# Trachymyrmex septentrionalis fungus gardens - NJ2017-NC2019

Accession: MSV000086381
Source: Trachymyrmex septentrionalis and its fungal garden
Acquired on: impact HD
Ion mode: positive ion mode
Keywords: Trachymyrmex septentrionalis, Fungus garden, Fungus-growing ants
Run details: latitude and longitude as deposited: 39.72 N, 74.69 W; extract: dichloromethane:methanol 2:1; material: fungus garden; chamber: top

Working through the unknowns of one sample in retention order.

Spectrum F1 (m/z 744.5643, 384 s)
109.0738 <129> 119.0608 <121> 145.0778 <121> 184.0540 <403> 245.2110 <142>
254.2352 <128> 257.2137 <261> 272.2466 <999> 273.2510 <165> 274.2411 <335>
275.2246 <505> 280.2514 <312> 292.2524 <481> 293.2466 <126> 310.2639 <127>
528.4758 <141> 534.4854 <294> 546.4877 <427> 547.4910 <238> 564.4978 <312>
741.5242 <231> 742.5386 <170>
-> Tentative composition C41H78NO10+. Much of the strong signal is not assigned to this ion.

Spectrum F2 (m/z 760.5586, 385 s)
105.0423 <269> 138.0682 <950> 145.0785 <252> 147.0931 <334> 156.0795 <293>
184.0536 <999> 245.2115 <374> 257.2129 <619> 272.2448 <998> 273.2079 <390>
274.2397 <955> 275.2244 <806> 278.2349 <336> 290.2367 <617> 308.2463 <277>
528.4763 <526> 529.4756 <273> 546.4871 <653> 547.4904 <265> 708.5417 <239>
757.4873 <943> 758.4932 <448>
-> Formula: undetermined. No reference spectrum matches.

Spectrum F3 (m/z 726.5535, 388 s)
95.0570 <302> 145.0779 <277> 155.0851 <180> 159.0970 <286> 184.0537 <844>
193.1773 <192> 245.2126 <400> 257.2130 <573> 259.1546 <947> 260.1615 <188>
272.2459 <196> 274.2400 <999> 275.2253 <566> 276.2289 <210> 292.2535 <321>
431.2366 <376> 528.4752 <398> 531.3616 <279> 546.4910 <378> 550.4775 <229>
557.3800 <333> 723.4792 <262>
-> Low-mass fragments fit 155.0851 C12H11+. Formula: undetermined. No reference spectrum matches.

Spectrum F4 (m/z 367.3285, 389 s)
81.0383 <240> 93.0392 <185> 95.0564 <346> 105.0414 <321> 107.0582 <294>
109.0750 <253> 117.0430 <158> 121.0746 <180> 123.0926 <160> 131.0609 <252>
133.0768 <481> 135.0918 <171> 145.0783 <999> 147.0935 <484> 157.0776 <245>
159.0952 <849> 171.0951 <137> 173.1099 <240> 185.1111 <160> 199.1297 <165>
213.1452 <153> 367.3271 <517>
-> Low-mass fragments fit 135.0918 C8H11N2+, 131.0609 C8H7N2+. Formula: undetermined. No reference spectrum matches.

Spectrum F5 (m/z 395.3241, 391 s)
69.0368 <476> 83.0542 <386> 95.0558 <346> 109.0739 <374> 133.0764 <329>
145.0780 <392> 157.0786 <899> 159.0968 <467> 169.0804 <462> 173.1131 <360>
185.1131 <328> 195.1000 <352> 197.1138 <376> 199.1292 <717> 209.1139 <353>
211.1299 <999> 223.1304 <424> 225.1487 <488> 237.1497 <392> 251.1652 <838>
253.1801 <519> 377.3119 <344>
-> Neutral losses: H2O to 377.3119. Low-mass fragments fit 133.0764 C8H9N2+. Formula: undetermined. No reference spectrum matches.

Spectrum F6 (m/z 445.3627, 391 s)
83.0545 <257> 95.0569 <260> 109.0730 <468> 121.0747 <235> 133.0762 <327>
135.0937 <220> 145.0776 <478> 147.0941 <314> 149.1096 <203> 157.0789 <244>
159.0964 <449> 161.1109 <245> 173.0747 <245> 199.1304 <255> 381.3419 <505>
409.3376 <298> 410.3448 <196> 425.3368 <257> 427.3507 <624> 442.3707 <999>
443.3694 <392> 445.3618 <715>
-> Neutral losses: H2O to 427.3507. Low-mass fragments fit 133.0762 C8H9N2+. Formula: undetermined. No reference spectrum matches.

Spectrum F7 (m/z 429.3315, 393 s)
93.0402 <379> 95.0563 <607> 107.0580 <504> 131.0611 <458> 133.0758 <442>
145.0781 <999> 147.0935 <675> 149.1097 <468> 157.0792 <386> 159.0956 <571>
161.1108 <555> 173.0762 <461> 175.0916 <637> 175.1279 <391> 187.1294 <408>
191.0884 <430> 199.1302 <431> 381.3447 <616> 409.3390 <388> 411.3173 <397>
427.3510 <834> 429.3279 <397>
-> Low-mass fragments fit 133.0758 C8H9N2+. Formula: undetermined. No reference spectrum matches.

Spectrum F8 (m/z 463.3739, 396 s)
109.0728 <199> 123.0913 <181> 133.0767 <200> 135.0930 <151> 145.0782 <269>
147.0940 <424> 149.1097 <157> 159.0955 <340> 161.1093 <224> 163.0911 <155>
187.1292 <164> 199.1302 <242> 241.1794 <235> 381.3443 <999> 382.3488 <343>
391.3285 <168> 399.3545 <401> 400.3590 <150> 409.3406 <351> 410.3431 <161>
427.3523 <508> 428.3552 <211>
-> Neutral losses: 2 H2O to 427.3523, 3 H2O to 409.3406. Low-mass fragments fit 123.0913 C7H11N2+. Formula: undetermined. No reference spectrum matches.
